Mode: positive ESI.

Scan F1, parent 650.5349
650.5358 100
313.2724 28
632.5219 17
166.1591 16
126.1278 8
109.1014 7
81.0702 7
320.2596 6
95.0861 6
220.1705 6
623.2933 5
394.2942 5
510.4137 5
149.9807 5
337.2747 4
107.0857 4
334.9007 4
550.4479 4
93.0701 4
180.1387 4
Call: Ion formula probably C39H72NO6+. RT = 1347 s.
Peak assignments: 81.0702 = C6H9+; 93.0701 = C7H9+; 95.0861 = C7H11+; 107.0857 = C8H11+; 109.1014 = C8H13+; 126.1278 = C8H16N+; 166.1591 = C11H20N+; 180.1387 = C11H18NO+; 220.1705 = C14H22NO+; 320.2596 = C20H34NO2+; 337.2747 = C21H37O3+; 394.2942 = C23H40NO4+; 550.4479 = C33H60NO5+; 650.5358 = C39H72NO6+ precursor

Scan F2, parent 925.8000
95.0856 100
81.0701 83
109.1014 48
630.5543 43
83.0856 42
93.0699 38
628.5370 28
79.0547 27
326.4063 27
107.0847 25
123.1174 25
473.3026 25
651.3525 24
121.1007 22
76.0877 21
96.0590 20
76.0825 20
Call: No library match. No formula scored well. Low-mass fragments fit 123.1174 C9H15+, 121.1007 C9H13+, 109.1014 C8H13+, 95.0856 C7H11+, 93.0699 C7H9+, 83.0856 C6H11+, 81.0701 C6H9+, 79.0547 C6H7+. RT = 1344 s

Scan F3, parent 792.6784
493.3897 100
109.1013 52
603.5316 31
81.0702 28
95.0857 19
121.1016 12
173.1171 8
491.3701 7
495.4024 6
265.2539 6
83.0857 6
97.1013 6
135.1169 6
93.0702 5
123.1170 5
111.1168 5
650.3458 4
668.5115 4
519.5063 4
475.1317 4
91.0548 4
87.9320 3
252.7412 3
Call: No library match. No formula scored well. Low-mass fragments fit 173.1171 C9H17O3+, 135.1169 C10H15+, 121.1016 C9H13+, 109.1013 C8H13+, 97.1013 C7H13+, 95.0857 C7H11+, 93.0702 C7H9+, 83.0857 C6H11+, 81.0702 C6H9+. RT = 1334 s

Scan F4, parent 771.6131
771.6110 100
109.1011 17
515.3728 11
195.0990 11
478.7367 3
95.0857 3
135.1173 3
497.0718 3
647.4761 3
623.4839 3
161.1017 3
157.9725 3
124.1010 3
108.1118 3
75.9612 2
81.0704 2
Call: Ion formula probably C46H84NaO7+. RT = 1339 s.
Peak assignments: 81.0704 = C6H9+; 95.0857 = C7H11+; 109.1011 = C8H13+; 135.1173 = C10H15+; 195.0990 = C9H16NaO3+; 515.3728 = C30H52NaO5+; 623.4839 = C35H68NaO7+; 771.6110 = C46H84NaO7+ precursor

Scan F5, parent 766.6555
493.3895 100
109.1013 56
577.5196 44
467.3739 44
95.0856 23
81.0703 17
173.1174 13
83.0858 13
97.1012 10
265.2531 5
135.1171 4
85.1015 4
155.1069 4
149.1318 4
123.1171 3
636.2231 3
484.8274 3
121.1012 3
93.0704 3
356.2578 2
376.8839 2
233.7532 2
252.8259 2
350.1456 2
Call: Ion formula probably C46H88NO7+. RT = 1345 s.
Peak assignments: 81.0703 = C6H9+; 83.0858 = C6H11+; 85.1015 = C6H13+; 95.0856 = C7H11+; 97.1012 = C7H13+; 109.1013 = C8H13+; 135.1171 = C10H15+; 149.1318 = C11H17+; 155.1069 = C9H15O2+; 173.1174 = C9H17O3+; 265.2531 = C18H33O+; 467.3739 = C28H51O5+; 493.3895 = C30H53O5+; 577.5196 = C37H69O4+

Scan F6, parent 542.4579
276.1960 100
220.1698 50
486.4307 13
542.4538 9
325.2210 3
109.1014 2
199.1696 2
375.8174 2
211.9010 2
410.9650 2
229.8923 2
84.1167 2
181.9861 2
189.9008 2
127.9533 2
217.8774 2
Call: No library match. Candidate ion formulas, none certain: C35H60NO3+ (score 0.65, explains 62%). The first would be C35H59NO3 as [M+H]+. Assuming C35H60NO3+: peaks explained: 486.4307 C32H56NO2+, 276.1960 C17H26NO2+, 220.1698 C14H22NO+. RT = 1344 s

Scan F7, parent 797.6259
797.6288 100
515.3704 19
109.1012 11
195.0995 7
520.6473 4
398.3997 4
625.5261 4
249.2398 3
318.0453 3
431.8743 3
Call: Ion formula probably C48H86NaO7+. RT = 1338 s.
Peak assignments: 109.1012 = C8H13+; 195.0995 = C9H16NaO3+; 515.3704 = C30H52NaO5+; 797.6288 = C48H86NaO7+ precursor

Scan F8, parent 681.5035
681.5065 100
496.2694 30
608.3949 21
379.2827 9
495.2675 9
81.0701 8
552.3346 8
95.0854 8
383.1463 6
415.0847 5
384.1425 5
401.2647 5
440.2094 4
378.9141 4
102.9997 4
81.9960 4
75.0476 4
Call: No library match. No formula scored well. Low-mass fragments fit 95.0854 C7H11+, 81.0701 C6H9+. RT = 1335 s

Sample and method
Source: Fusarium culmorum
Mass spectrometer: Q-Exactive
Preparation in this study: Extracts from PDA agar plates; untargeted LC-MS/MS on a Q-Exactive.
Medium: PDA agar
Treatment: monoculture
Project: Fusarium - Serratia Interaction
Tags: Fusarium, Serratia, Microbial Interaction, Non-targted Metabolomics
